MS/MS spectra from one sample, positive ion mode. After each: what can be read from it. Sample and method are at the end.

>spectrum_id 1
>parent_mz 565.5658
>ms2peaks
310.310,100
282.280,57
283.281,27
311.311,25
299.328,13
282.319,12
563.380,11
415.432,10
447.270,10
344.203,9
Best ion formula, uncertain: C36H73N2O2+. Estimated probability 0.87. Eluted at 612 s.
Candidates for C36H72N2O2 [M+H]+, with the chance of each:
  N-[2-(hexadecanoylamino)ethyl]octadecanamide, CCCCCCCCCCCCCCCCCC(=O)NCCNC(=O)CCCCCCCCCCCCCCC, p=20%
  N-[4-(hexadecanoylamino)butyl]hexadecanamide, CCCCCCCCCCCCCCCC(=O)NCCCCNC(=O)CCCCCCCCCCCCCCC, p=6%
  something else, p=74%
Peak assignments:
  282.280 = C18H36NO+
  310.310 = C20H40NO+

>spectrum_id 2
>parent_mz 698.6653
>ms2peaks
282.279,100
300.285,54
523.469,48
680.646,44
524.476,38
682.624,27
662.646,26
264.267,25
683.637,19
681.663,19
Probably Cer 43:0;O4, C43H87NO5, as [M+H]+. Eluted at 603 s.

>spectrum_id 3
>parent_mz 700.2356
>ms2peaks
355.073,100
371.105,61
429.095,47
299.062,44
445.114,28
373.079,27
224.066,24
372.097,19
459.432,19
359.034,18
Reads as siloxane background ion. A better scan would help confirm this. Estimated probability 0.93. Eluted at 654 s.

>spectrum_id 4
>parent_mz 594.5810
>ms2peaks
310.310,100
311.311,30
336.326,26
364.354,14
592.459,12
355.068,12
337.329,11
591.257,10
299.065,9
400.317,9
Best ion formula, uncertain: C38H76NO3+. Class: Fatty Acyls. Estimated probability 0.88. Eluted at 596 s.
Peak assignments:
  310.310 = C20H40NO+
  336.326 = C22H42NO+

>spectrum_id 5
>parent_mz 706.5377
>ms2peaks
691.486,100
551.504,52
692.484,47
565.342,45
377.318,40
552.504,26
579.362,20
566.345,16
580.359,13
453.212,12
Ion C38H77NO8P+, likely [M+NH4]+ of C38H73O8P; structure open. Much of the strong signal is not assigned to this ion. Eluted at 636 s.

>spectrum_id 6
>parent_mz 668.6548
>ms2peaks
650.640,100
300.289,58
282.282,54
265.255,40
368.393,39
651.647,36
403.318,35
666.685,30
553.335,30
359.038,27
Best ion formula, uncertain: C42H86NO4+. Eluted at 623 s.

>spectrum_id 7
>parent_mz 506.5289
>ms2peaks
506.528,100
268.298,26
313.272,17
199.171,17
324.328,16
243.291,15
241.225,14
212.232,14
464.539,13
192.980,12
Best ion formula, uncertain: C34H68NO+. Eluted at 620 s.

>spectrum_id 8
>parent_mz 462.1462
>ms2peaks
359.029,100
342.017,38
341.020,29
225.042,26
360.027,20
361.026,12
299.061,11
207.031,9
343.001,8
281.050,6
Reads as siloxane background ion. Estimated probability 0.95. Eluted at 605 s.

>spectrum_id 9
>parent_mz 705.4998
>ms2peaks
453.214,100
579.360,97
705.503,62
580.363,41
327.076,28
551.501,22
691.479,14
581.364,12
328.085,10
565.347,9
Best ion formula, uncertain: C45H70O4P+. A better scan would help confirm this. Eluted at 665 s.

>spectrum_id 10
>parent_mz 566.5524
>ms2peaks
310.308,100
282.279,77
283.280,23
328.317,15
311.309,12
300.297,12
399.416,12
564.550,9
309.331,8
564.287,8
The ion is C36H72NO3+. A better scan would help confirm this. Eluted at 655 s.

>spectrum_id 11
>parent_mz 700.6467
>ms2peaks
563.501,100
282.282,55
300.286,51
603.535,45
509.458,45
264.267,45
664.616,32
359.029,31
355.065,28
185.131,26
Best ion formula, uncertain: C42H86NO6+. A better scan would help confirm this. Much of the strong signal is not assigned to this ion. Eluted at 599 s.

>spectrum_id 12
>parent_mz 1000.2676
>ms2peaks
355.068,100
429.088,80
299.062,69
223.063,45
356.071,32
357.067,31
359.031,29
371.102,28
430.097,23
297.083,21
Reads as siloxane background ion. Estimated probability 0.95. Eluted at 631 s.

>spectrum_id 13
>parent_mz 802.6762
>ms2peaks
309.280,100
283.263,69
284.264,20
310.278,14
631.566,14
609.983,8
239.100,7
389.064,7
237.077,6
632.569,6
Best ion formula, uncertain: C46H92NO9+. A better scan would help confirm this. Estimated probability 0.69. Eluted at 627 s.
Candidates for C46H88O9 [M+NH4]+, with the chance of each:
  CCCCCCCCC=CCCCCCCCC(=O)OCCOCCOCCOCCOCCOCCOC(=O)CCCCCCCCCCCCCCC (in silico), p=12%
  something else, p=88%
Peak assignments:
  283.263 = C18H35O2+
  309.280 = C20H37O2+

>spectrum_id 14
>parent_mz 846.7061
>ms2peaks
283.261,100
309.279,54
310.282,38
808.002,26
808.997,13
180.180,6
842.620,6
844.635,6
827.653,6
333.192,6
Best ion formula, uncertain: C48H96NO10+. Eluted at 613 s.

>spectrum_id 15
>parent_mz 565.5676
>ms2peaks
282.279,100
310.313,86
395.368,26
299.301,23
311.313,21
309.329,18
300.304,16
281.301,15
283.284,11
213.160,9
Best ion formula, uncertain: C36H73N2O2+. Eluted at 599 s.

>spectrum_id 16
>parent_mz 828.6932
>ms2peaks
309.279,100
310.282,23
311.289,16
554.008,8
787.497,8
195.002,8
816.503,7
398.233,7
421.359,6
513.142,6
Tentatively CCCCCCCCC=CCCCCCCCC(=O)OCCOCCOCCOCCOCCOCCOC(=O)CCCCCCCC=CCCCCCCCC or a related isomer (C48H90O9, [M+NH4]+). A better scan would help confirm this. Estimated probability 0.58. Eluted at 639 s.
Candidates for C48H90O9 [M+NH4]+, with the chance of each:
  CCCCCCCCC=CCCCCCCCC(=O)OCCOCCOCCOCCOCCOCCOC(=O)CCCCCCCC=CCCCCCCCC, p=58%
  something else, p=42%
Peak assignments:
  309.279 = C20H37O2+

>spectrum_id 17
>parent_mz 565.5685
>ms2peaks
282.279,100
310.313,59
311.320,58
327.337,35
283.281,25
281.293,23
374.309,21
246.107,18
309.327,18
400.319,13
The ion is C36H73N2O2+. A better scan would help confirm this. Eluted at 614 s.

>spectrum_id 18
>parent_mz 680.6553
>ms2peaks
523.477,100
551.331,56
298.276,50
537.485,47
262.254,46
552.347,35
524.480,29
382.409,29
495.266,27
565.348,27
Best ion formula, uncertain: C43H86NO4+. Eluted at 610 s.

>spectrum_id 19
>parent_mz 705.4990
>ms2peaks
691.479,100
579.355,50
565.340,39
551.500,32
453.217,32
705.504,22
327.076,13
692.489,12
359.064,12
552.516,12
Best ion formula, uncertain: C45H70O4P+. A better scan would help confirm this. Eluted at 655 s.

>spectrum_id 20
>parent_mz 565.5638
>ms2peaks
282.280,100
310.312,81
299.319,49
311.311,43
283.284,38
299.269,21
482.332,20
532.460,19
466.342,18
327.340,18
The ion is C36H73N2O2+. A better scan would help confirm this. Eluted at 614 s.

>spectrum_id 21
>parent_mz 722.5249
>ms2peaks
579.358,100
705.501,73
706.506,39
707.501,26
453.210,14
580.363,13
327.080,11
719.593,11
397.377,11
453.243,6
Formula candidates: C47H68N3O3+ 0.69. If C47H68N3O3+: fragments: 705.501 C47H65N2O3+, 579.358 C38H47N2O3+, 453.243 C31H33O3+, 397.377 C24H49N2O2+. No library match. Eluted at 659 s.

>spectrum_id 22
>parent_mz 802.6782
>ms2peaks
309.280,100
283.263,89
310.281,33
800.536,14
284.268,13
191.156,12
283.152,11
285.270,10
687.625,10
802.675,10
Best ion formula, uncertain: C46H92NO9+. A better scan would help confirm this. Estimated probability 0.69. Eluted at 630 s.
Candidates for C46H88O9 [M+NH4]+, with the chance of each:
  CCCCCCCCC=CCCCCCCCC(=O)OCCOCCOCCOCCOCCOCCOC(=O)CCCCCCCCCCCCCCC (in silico), p=12%
  something else, p=88%
Peak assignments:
  283.152 = C15H23O5+
  283.263 = C18H35O2+
  309.280 = C20H37O2+
  687.625 = C45H83O4+ (CH9NO5 lost)
  802.675 = C46H92NO9+ precursor

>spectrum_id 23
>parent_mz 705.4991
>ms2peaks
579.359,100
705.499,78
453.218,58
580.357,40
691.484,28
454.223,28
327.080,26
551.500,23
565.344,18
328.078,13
Best ion formula, uncertain: C45H70O4P+. A better scan would help confirm this. Estimated probability 0.78. Eluted at 664 s.
Candidates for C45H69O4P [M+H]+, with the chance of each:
  tris(2-nonylphenyl) phosphate, CCCCCCCCCc1ccccc1OP(=O)(Oc1ccccc1CCCCCCCCC)Oc1ccccc1CCCCCCCCC, p=15%
  tris(4-nonylphenyl) phosphate, CCCCCCCCCc1ccc(OP(=O)(Oc2ccc(CCCCCCCCC)cc2)Oc2ccc(CCCCCCCCC)cc2)cc1, p=4%
  something else, p=81%
Peak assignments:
  453.218 = C27H34O4P+
  565.344 = C35H50O4P+ (C10H20 lost)
  579.359 = C36H52O4P+ (C9H18 lost)
  691.484 = C44H68O4P+ (CH2 lost)
  705.499 = C45H70O4P+ precursor

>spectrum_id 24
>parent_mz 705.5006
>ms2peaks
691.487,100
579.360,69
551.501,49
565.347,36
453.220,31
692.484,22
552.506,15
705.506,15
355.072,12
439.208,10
Best ion formula, uncertain: C45H70O4P+. A better scan would help confirm this. Estimated probability 0.77. Eluted at 652 s.
Candidates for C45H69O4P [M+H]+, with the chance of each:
  tris(2-nonylphenyl) phosphate, CCCCCCCCCc1ccccc1OP(=O)(Oc1ccccc1CCCCCCCCC)Oc1ccccc1CCCCCCCCC, p=15%
  tris(4-nonylphenyl) phosphate, CCCCCCCCCc1ccc(OP(=O)(Oc2ccc(CCCCCCCCC)cc2)Oc2ccc(CCCCCCCCC)cc2)cc1, p=4%
  something else, p=81%
Peak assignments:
  453.220 = C27H34O4P+
  579.360 = C36H52O4P+ (C9H18 lost)
  691.487 = C44H68O4P+ (CH2 lost)
  705.506 = C45H70O4P+ precursor

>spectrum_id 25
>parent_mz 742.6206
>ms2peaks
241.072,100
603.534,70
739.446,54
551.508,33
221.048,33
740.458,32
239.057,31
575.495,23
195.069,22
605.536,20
Best ion formula, uncertain: C43H84NO8+. A better scan would help confirm this. Eluted at 594 s.

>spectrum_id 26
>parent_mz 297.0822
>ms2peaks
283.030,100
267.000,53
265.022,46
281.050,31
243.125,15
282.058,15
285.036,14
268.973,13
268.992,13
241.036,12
Reads as siloxane background ion. A better scan would help confirm this. Estimated probability 0.93. Eluted at 603 s.

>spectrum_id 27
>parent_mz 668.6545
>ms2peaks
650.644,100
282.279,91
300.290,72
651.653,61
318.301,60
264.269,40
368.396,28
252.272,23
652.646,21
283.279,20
Tentatively the lipid Cer 42:0;O3 (C42H85NO4, [M+H]+). Estimated probability 0.57. Eluted at 626 s.
Peak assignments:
  264.269 = C18H34N+
  282.279 = C18H36NO+
  300.290 = C18H38NO2+
  318.301 = C18H40NO3+
  650.644 = C42H84NO3+ (H2O lost)

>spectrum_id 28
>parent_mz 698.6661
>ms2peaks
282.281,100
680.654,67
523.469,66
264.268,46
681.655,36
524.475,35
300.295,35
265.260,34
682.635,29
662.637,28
The ion is C43H88NO5+. Much of the strong signal is not assigned to this ion. Eluted at 604 s.

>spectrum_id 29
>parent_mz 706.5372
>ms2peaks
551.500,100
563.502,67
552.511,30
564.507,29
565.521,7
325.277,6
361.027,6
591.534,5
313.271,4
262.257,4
The ion is C38H77NO8P+. A better scan would help confirm this. Eluted at 595 s.

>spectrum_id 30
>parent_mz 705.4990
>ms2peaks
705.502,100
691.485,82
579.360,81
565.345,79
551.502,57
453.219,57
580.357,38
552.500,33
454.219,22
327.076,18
Best ion formula, uncertain: C45H70O4P+. A better scan would help confirm this. Eluted at 658 s.

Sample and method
Acquired on: maXis
Method: C18 reversed phase, ESI, maXis Q-TOF
Run type: blank
Project: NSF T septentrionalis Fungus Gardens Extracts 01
